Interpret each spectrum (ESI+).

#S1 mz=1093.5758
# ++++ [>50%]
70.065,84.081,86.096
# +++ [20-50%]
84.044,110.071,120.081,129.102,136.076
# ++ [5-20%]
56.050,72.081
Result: By mass alone: 136.076 C8H10NO+, 129.102 C6H13N2O+, 120.081 C8H10N+, 110.071 C5H8N3+, 86.096 C5H12N+, 84.081 C5H10N+, 84.044 C4H6NO+, 72.081 C4H10N+, 70.065 C4H8N+, 56.050 C3H6N+. Commonly read as 136.076 (tyrosine immonium), 120.081 (phenylalanine immonium), 110.071 (histidine immonium), though other structures fit. Retention time: 331 s.

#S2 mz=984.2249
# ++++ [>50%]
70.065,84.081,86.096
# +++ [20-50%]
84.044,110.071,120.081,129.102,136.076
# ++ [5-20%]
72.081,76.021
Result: By mass alone: 136.076 C8H10NO+, 129.102 C6H13N2O+, 120.081 C8H10N+, 110.071 C5H8N3+, 86.096 C5H12N+, 84.081 C5H10N+, 84.044 C4H6NO+, 72.081 C4H10N+, 70.065 C4H8N+. Commonly read as 136.076 (tyrosine immonium), 120.081 (phenylalanine immonium), 110.071 (histidine immonium), though other structures fit. Retention time: 332 s.

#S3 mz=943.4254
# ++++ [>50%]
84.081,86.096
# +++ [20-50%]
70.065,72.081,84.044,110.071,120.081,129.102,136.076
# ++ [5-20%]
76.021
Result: By mass alone: 136.076 C8H10NO+, 129.102 C6H13N2O+, 120.081 C8H10N+, 110.071 C5H8N3+, 86.096 C5H12N+, 84.081 C5H10N+, 84.044 C4H6NO+, 72.081 C4H10N+, 70.065 C4H8N+. Commonly read as 136.076 (tyrosine immonium), 120.081 (phenylalanine immonium), 110.071 (histidine immonium), though other structures fit. Retention time: 333 s.

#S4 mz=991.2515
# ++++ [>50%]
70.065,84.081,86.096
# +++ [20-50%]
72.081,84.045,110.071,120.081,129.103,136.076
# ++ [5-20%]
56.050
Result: By mass alone: 136.076 C8H10NO+, 120.081 C8H10N+, 110.071 C5H8N3+, 86.096 C5H12N+, 84.081 C5H10N+, 84.045 C4H6NO+, 72.081 C4H10N+, 70.065 C4H8N+, 56.050 C3H6N+. Commonly read as 136.076 (tyrosine immonium), 120.081 (phenylalanine immonium), 110.071 (histidine immonium), though other structures fit. Retention time: 334 s.

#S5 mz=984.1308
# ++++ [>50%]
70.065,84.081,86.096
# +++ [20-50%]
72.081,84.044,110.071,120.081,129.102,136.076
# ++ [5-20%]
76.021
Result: By mass alone: 136.076 C8H10NO+, 129.102 C6H13N2O+, 120.081 C8H10N+, 110.071 C5H8N3+, 86.096 C5H12N+, 84.081 C5H10N+, 84.044 C4H6NO+, 72.081 C4H10N+, 70.065 C4H8N+. Commonly read as 136.076 (tyrosine immonium), 120.081 (phenylalanine immonium), 110.071 (histidine immonium), though other structures fit. Retention time: 335 s.

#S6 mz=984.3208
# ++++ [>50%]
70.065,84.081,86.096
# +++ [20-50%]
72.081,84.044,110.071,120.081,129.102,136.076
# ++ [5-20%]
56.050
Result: By mass alone: 136.076 C8H10NO+, 129.102 C6H13N2O+, 120.081 C8H10N+, 110.071 C5H8N3+, 86.096 C5H12N+, 84.081 C5H10N+, 84.044 C4H6NO+, 72.081 C4H10N+, 70.065 C4H8N+, 56.050 C3H6N+. Commonly read as 136.076 (tyrosine immonium), 120.081 (phenylalanine immonium), 110.071 (histidine immonium), though other structures fit. Retention time: 336 s.

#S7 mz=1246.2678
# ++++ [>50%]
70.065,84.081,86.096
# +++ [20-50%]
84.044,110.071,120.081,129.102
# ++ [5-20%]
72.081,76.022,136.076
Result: By mass alone: 136.076 C8H10NO+, 129.102 C6H13N2O+, 120.081 C8H10N+, 110.071 C5H8N3+, 86.096 C5H12N+, 84.081 C5H10N+, 84.044 C4H6NO+, 72.081 C4H10N+, 70.065 C4H8N+. Commonly read as 136.076 (tyrosine immonium), 120.081 (phenylalanine immonium), 110.071 (histidine immonium), though other structures fit. Retention time: 340 s.

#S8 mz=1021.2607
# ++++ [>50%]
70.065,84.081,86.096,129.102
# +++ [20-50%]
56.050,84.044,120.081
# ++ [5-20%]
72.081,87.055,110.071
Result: By mass alone: 129.102 C6H13N2O+, 120.081 C8H10N+, 110.071 C5H8N3+, 87.055 C3H7N2O+, 86.096 C5H12N+, 84.081 C5H10N+, 84.044 C4H6NO+, 72.081 C4H10N+, 70.065 C4H8N+, 56.050 C3H6N+. Commonly read as 120.081 (phenylalanine immonium), 86.096 (leucine or isoleucine immonium), 84.081 (lysine or pipecolate immonium), though other structures fit. Retention time: 343 s.

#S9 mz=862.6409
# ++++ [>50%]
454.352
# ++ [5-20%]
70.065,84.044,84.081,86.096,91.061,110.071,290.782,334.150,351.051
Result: [2M+NH4]+ of C25H42O5; a weak lead is Cholic Acid, Methyl Ester, COC(=O)CCC(C)C1CCC2C3C(O)CC4CC(O)CCC4(C)C3CC(O)C12C or something close to it. Another ion of the same compound would help confirm this. Estimated probability 0.60. Retention time: 372 s.
Peaks: 454.352: C26H48NO5+; 334.150: C14H24NO8+; 86.096: C5H12N+; 84.081: C5H10N+; 84.044: C4H6NO+; 70.065: C4H8N+

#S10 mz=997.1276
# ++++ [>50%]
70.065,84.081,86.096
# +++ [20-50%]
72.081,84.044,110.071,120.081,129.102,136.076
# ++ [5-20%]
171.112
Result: By mass alone: 171.112 C8H15N2O2+, 136.076 C8H10NO+, 129.102 C6H13N2O+, 120.081 C8H10N+, 110.071 C5H8N3+, 86.096 C5H12N+, 84.081 C5H10N+, 84.044 C4H6NO+, 72.081 C4H10N+, 70.065 C4H8N+. Commonly read as 136.076 (tyrosine immonium), 120.081 (phenylalanine immonium), 110.071 (histidine immonium), though other structures fit. Retention time: 372 s.

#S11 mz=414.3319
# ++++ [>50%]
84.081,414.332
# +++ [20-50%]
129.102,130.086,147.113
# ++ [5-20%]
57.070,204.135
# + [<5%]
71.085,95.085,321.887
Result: C22H44N3O4+; most likely C22H43N3O4 as [M+H]+. No structure assigned. Likely class: Carboxylic acids and derivatives. A better scan would help confirm this. Estimated probability 0.90. Retention time: 380 s.
Peaks: 414.332: precursor; 204.135: C8H18N3O3+; 147.113: C6H15N2O2+; 130.086: C6H12NO2+; 129.102: C6H13N2O+; 84.081: C5H10N+; 71.085: C5H11+; 57.070: C4H9+
Possible structures for C22H43N3O4 [M+H]+ (probability): CCCCCCCCCCCCCC(=O)NCC(=O)NC(CCCCN)C(=O)O (in silico) 0.19; none of these 0.81

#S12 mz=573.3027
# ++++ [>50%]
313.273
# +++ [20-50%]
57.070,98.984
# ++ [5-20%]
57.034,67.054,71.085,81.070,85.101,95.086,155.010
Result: Probably LPI 16:0, C25H49O12P, as [M+H]+. Estimated probability 0.79. Retention time: 399 s.
Peaks: 313.273: C19H37O3+; 155.010: C3H8O5P+; 98.984: H4O4P+; 95.086: C7H11+; 85.101: C6H13+; 81.070: C6H9+; 71.085: C5H11+; 67.054: C5H7+; 57.070: C4H9+; 57.034: C3H5O+

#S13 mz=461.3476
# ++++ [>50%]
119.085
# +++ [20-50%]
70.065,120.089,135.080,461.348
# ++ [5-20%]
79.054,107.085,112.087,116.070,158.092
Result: Ion formula probably C26H45N4O3+. A better scan would help confirm this. Estimated probability 0.68. Retention time: 405 s.
Peaks: 461.348: precursor; 158.092: C6H12N3O2+; 135.080: C9H11O+; 119.085: C9H11+; 116.070: C5H10NO2+; 112.087: C5H10N3+; 107.085: C8H11+; 79.054: C6H7+; 70.065: C4H8N+

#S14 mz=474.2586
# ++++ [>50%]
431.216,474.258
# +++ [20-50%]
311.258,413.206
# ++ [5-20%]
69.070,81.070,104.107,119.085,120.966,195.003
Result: Tentatively the lipid LPE 16:1 (C21H42NO7P, [M+Na]+). Estimated probability 0.50. Retention time: 428 s.
Peaks: 474.258: precursor; 431.216: C19H37NaO7P+ (loss of C2H5N); 413.206: C19H35NaO6P+ (loss of C2H7NO); 311.258: C19H35O3+ (loss of C2H7NNaO4P); 195.003: C3H9NaO6P+; 119.085: C9H11+; 104.107: C5H14NO+; 81.070: C6H9+; 69.070: C5H9+

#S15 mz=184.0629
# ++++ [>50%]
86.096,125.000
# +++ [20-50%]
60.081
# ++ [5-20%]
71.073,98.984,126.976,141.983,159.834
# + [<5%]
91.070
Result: By mass alone: 86.096 C5H12N+, 60.081 C3H10N+. Retention time: 451 s.

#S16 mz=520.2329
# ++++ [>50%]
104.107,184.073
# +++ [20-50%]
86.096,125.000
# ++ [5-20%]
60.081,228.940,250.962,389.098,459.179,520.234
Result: Formula candidates: C25H39NNaO7S+ (80% of fragment height). By mass alone: 104.107 C5H14NO+, 86.096 C5H12N+, 60.081 C3H10N+. Commonly read as 104.107 (choline), though other structures fit. Retention time: 474 s.

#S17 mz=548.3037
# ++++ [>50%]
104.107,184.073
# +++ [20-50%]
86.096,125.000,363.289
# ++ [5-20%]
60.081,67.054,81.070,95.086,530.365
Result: By mass alone: 104.107 C5H14NO+, 95.086 C7H11+, 86.096 C5H12N+, 81.070 C6H9+, 67.054 C5H7+, 60.081 C3H10N+. Commonly read as 104.107 (choline), though other structures fit. Retention time: 481 s.

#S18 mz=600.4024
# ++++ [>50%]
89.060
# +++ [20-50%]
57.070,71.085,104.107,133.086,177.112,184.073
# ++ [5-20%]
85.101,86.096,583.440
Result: Tentatively the lipid LPC 24:4 (C32H59NO7P, [M]+). Estimated probability 0.50. Retention time: 496 s.
Peaks: 184.073: C5H15NO4P+; 104.107: C5H14NO+; 86.096: C5H12N+; 85.101: C6H13+; 71.085: C5H11+; 57.070: C4H9+

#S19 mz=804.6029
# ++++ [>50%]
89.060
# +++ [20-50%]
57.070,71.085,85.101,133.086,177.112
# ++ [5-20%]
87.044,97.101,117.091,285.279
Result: [M+NH4]+ of C40H82O14; a weak lead is CCCCCCCCCCCCCCOCCOCCOCCOCCOCCOCCOCCOCCOCCOCCOCCOCCOCCO or something close to it. Likely class: Organooxygen compounds. Estimated probability 0.51. Retention time: 529 s.
Peaks: 285.279: C18H37O2+; 177.112: C8H17O4+; 133.086: C6H13O3+; 117.091: C6H13O2+; 97.101: C7H13+; 89.060: C4H9O2+; 87.044: C4H7O2+; 85.101: C6H13+; 71.085: C5H11+; 57.070: C4H9+
Possible structures for C40H82O14 [M+NH4]+ (probability): CCCCCCCCCCCCCCOCCOCCOCCOCCOCCOCCOCCOCCOCCOCCOCCOCCOCCO 0.51; none of these 0.49

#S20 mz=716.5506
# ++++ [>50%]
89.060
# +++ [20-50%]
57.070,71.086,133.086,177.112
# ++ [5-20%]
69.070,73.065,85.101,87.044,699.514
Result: [M+NH4]+ of C36H74O12; a weak lead is CCCCCCCCCCCCCCOCCOCCOCCOCCOCCOCCOCCOCCOCCOCCOCCO or something close to it. Likely class: Organooxygen compounds. Estimated probability 0.56. Retention time: 530 s.
Peaks: 177.112: C8H17O4+; 133.086: C6H13O3+; 89.060: C4H9O2+; 87.044: C4H7O2+; 85.101: C6H13+; 73.065: C4H9O+; 71.086: C5H11+; 69.070: C5H9+; 57.070: C4H9+
Possible structures for C36H74O12 [M+NH4]+ (probability): CCCCCCCCCCCCCCOCCOCCOCCOCCOCCOCCOCCOCCOCCOCCOCCO 0.56; none of these 0.44

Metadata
Species: Mus musculus
Mass spectrometer: Q Exactive
Preparation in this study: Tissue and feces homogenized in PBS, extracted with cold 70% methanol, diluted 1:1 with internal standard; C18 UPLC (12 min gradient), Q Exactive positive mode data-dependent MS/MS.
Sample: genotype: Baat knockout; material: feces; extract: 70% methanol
Data set: BAAT knockout mouse metabolome
Keywords: Mouse, bile acid, BAAT
